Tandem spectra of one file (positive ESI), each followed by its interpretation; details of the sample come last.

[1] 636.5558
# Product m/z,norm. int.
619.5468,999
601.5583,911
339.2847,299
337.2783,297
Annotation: Tentative composition C39H74NO5+. This scan alone may not settle the call. Some main peaks are unassigned, so the spectrum may be mixed. Eluted at 22.6 min.

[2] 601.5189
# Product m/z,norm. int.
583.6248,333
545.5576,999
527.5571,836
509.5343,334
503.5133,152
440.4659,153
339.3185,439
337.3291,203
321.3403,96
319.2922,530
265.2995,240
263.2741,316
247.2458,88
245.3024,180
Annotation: Tentative composition C39H69O4+. This scan alone may not settle the call. Eluted at 22.6 min.

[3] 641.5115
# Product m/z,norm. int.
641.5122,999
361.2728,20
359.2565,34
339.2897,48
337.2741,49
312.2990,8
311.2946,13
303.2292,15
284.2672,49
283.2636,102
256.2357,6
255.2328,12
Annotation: Likely formula C39H70O5 ([M+Na]+, ion C39H70NaO5+). Class: Glycerolipids. Eluted at 22.6 min.

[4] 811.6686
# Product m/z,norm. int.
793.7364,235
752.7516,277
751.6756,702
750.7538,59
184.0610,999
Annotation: Tentative composition C47H92N2O6P+. This scan alone may not settle the call. Eluted at 22.6 min.

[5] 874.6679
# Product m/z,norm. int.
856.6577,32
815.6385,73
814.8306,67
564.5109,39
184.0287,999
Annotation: The ion is C52H93NO7P+. This scan alone may not settle the call. Eluted at 22.7 min.

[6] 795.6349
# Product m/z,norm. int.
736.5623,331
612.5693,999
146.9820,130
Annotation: Likely formula C44H89N2O6P ([M+Na]+, ion C44H89N2NaO6P+). Eluted at 22.8 min.

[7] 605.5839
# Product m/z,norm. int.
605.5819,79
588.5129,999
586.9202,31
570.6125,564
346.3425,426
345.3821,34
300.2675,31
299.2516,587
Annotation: Likely inorganic or metal-containing ion. This scan alone may not settle the call. Eluted at 22.8 min.

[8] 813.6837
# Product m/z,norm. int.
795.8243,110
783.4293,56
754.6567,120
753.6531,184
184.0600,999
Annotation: Tentative composition C47H94N2O6P+. This scan alone may not settle the call. Eluted at 22.8 min.

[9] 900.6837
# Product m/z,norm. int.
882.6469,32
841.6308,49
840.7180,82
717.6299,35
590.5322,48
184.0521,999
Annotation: Tentatively the lipid PC O-46:8 (C54H94NO7P, [M+H]+). This scan alone may not settle the call. Eluted at 22.9 min.

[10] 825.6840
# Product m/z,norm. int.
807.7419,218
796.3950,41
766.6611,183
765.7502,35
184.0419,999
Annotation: The ion is C48H94N2O6P+. This scan alone may not settle the call. Eluted at 22.9 min.

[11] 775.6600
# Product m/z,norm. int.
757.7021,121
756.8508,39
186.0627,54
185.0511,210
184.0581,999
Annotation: Tentative composition C44H90N2O6P+. What was isolated is the M+2 isotope of that ion. Eluted at 22.9 min.

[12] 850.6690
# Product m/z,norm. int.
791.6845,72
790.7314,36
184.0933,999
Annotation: The ion is C50H93NO7P+. This scan alone may not settle the call. Eluted at 23.0 min.

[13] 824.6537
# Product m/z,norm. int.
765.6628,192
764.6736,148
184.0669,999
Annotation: Tentative composition C48H91NO7P+. This scan alone may not settle the call. Some main peaks are unassigned, so the spectrum may be mixed. Eluted at 23.1 min.

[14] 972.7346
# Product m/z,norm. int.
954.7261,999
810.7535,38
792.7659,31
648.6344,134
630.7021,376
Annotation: Tentative composition C54H102NO13+. Eluted at 23.1 min.

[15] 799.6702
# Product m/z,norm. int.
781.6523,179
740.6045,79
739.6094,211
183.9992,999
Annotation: The ion is C46H92N2O6P+. This scan alone may not settle the call. Eluted at 23.1 min.

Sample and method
Organism or sample type: Homo sapiens
Instrument: LTQ Velos ETD
Sample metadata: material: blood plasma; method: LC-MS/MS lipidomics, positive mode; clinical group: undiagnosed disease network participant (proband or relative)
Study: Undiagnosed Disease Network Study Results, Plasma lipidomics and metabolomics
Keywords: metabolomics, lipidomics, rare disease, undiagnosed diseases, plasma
